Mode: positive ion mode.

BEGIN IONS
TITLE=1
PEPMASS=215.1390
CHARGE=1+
57.9677 59
70.0654 223 C4H8N+ loss of C6H11NO3
71.9920 71
72.0810 691 C4H10N+ loss of C6H9NO3
78.0969 64
80.9481 319
86.0966 64 C5H12N+ loss of C5H7NO3
90.9768 70
100.1121 76 C6H14N+ loss of C4H5NO3
116.0707 999 C5H10NO2+ loss of C5H9NO
169.1331 85 C9H17N2O+ loss of CH2O2
215.1387 231 C10H19N2O3+ precursor
END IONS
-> Likely Valylproline, CC(C)C(N)C(=O)N1CCCC1C(=O)O or a close isomer (C10H18N2O3, [M+H]+). Likely class: Carboxylic acids and derivatives. Confidence 0.74. Elutes at 0.4 min.
Chance of each structure for C10H18N2O3 [M+H]+: Valylproline, CC(C)C(N)C(=O)N1CCCC1C(=O)O, p=74% | other, p=26%

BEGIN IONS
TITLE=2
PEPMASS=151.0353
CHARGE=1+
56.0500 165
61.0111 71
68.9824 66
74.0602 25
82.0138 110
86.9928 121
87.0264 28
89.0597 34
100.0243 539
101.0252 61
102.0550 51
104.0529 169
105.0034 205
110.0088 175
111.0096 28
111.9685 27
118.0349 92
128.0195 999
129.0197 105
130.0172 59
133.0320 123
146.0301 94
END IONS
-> Reads as magnesium adduct ion (MgC5H7N2O2+). Confidence 0.79. Elutes at 0.3 min.

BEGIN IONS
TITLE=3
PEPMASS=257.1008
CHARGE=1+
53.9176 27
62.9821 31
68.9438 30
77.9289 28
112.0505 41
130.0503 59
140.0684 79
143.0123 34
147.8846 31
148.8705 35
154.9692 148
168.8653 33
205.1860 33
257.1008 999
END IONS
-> The ion is C11H14N4NaO2+. Another ion of the same compound would help confirm this. Elutes at 0.3 min.

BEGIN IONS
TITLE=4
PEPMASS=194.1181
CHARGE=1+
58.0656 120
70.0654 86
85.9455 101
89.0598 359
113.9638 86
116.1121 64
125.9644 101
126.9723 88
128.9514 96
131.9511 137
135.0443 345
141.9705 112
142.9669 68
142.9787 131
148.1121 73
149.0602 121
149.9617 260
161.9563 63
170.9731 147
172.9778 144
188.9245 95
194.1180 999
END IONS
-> Ion formula probably C11H16NO2+. This scan alone may not settle the call. Elutes at 0.5 min.

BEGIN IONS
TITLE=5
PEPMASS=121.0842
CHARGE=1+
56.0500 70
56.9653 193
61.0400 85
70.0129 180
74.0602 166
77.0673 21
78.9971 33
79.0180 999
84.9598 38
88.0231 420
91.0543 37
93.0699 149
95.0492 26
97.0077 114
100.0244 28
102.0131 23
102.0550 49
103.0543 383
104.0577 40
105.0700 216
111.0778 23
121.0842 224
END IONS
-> Ion formula probably C8H10N+. What was isolated is the M+1 isotope of that ion. Elutes at 0.5 min.

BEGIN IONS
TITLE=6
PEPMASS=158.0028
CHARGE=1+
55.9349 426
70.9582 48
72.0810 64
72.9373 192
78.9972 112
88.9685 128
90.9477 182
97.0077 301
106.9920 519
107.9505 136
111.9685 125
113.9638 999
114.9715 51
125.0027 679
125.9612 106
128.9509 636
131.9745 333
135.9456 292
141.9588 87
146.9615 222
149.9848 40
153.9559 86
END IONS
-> Reads as inorganic or metal-containing ion. This scan alone may not settle the call. Confidence 0.78. Elutes at 0.7 min.

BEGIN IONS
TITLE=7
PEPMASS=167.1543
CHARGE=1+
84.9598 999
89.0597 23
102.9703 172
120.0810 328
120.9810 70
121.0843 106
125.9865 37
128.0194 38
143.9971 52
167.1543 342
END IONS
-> Ion formula probably C10H19N2+. This spectrum alone may not be enough to confirm it. Some main peaks are unassigned, so the spectrum may be mixed. Elutes at 0.3 min.

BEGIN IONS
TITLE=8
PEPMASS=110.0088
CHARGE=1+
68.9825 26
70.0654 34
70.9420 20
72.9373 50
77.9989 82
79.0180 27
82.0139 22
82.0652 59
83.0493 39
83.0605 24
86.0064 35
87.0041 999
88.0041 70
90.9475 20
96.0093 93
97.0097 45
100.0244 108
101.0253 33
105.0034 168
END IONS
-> Reads as magnesium adduct ion (MgC3H4NO2+). Confidence 0.94. Elutes at 0.7 min.

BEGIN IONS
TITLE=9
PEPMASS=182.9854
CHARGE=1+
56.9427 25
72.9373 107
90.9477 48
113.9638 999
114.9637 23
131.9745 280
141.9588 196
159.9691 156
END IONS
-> Reads as inorganic or metal-containing ion. Confidence 0.80. Elutes at 0.4 min.

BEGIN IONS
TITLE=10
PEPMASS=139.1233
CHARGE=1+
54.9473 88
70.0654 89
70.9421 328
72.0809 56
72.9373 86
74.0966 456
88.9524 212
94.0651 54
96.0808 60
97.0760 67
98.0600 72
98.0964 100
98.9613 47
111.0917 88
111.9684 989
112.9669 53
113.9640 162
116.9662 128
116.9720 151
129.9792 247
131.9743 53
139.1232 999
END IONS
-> Ion formula probably C8H15N2+. This spectrum alone may not be enough to confirm it. Some main peaks are unassigned, so the spectrum may be mixed. Elutes at 0.5 min.

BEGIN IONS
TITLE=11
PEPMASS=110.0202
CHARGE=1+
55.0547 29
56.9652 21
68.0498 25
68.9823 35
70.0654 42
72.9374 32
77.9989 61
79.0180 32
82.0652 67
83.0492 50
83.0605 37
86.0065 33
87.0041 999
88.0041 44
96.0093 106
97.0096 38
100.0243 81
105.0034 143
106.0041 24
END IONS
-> Reads as magnesium adduct ion (MgC2H4N3O+). Confidence 0.91. Elutes at 0.3 min.

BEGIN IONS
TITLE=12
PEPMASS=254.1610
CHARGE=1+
55.9144 48
62.0066 49
80.9915 59
87.0439 90 C4H7O2+ loss of C7H13N5
113.9637 87
133.9127 66
149.0479 63 C8H7NO2+•
194.1292 431 C10H16N3O+ loss of CH4N2O
195.1134 574 C10H15N2O2+ loss of CH5N3
213.9232 81
254.1609 999 C11H20N5O2+ precursor
END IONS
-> Likely formula C11H19N5O2 ([M+H]+, ion C11H20N5O2+). This scan alone may not settle the call. Confidence 0.83. Elutes at 0.4 min.
Chance of each structure for C11H19N5O2 [M+H]+: Verpacamide A, NC(N)=NCCCC1NC(=O)C2CCCN2C1=O, p=19% | other, p=81%

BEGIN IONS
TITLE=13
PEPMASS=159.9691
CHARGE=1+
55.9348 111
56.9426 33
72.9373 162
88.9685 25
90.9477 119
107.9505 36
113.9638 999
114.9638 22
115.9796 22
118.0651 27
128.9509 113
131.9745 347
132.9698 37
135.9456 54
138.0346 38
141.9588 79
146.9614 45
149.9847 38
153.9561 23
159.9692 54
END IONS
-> Reads as inorganic or metal-containing ion. Confidence 0.80. Elutes at 0.5 min.

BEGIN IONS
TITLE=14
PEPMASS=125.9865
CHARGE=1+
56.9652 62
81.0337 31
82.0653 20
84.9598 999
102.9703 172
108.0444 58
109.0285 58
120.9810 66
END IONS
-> Reads as calcium adduct ion (CaC3H4NO2+). Confidence 0.65. Elutes at 0.3 min.

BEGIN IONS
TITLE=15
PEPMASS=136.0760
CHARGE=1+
50.9847 75
55.9348 418
70.9825 100
88.9684 125
91.0542 999 C7H7+ loss of CH3NO
92.0881 102
109.0760 137
110.0601 119 C6H8NO+ loss of C2H2
118.0652 198 C8H8N+ loss of H2O
119.0354 107
119.0492 224 C8H7O+ loss of NH3
122.0728 86
124.9572 99
126.9554 89
128.9508 540
136.0762 559 C8H10NO+ precursor
END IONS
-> The ion is C8H10NO+. This scan alone may not settle the call. Confidence 0.98. Elutes at 0.3 min.

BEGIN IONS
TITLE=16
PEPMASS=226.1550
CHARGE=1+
70.0654 96 C4H8N+ loss of C7H12N2O2
70.1000 33
73.9332 35
74.8869 34
84.0808 121 C5H10N+ loss of C6H10N2O2
86.0965 87 C5H12N+ loss of C6H8N2O2
90.9766 132
91.8892 47
100.1119 44 C6H14N+ loss of C5H6N2O2
125.0712 225 C6H9N2O+ loss of C5H11NO
151.0062 33
163.9403 110
181.1338 101 C10H17N2O+ loss of CH3NO
182.1365 40
208.9431 36
209.1286 999 C11H17N2O2+ loss of NH3
210.1324 120
226.1548 613 C11H20N3O2+ precursor
END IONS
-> Likely formula C11H19N3O2 ([M+H]+, ion C11H20N3O2+). Confidence 0.85. Elutes at 0.3 min.
Chance of each structure for C11H19N3O2 [M+H]+: NCCCCC1NC(=O)C2CCCN2C1=O, p=35% | other, p=65%

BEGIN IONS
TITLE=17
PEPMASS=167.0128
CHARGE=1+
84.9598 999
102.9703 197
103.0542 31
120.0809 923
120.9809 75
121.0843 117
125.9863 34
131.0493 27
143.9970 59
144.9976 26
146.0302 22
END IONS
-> Reads as calcium adduct ion (CaC5H7N2O2+). Confidence 0.86. Elutes at 0.3 min.

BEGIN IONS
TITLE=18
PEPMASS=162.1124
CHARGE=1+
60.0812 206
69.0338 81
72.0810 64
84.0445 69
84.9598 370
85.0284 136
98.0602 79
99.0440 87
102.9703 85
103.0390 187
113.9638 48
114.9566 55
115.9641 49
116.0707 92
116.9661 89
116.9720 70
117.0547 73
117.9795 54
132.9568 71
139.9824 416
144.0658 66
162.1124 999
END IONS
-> The ion is C7H16NO3+. Elutes at 0.3 min.

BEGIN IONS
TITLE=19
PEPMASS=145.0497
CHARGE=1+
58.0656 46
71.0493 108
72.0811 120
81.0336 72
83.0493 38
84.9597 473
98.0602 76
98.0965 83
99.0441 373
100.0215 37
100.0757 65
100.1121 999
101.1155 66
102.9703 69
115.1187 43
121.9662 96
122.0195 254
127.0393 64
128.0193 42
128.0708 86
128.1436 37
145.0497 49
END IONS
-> The ion is C6H9O4+. Some main peaks are unassigned, so the spectrum may be mixed. Elutes at 0.3 min.

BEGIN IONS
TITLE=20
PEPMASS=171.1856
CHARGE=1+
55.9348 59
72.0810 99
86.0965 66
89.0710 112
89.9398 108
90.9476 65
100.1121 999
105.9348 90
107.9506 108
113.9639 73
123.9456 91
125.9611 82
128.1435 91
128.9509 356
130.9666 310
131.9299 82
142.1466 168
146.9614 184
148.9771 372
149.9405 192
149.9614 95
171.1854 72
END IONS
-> Likely formula C10H22N2 ([M+H]+, ion C10H23N2+). Some main peaks are unassigned, so the spectrum may be mixed. Elutes at 0.3 min.

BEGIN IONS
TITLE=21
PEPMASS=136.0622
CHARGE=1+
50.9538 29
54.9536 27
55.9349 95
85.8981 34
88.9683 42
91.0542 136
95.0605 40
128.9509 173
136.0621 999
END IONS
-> Ion formula probably C5H6N5+. Elutes at 0.5 min.

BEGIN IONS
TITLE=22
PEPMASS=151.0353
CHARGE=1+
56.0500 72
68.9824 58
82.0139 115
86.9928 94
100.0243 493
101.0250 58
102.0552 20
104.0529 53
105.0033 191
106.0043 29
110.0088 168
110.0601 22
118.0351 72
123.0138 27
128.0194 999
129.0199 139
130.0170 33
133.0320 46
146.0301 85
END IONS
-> Reads as magnesium adduct ion (MgC5H7N2O2+). Confidence 0.79. Elutes at 0.8 min.

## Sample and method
Mass spectrometer: Q Exactive
Sample metadata: run type: blank
Project: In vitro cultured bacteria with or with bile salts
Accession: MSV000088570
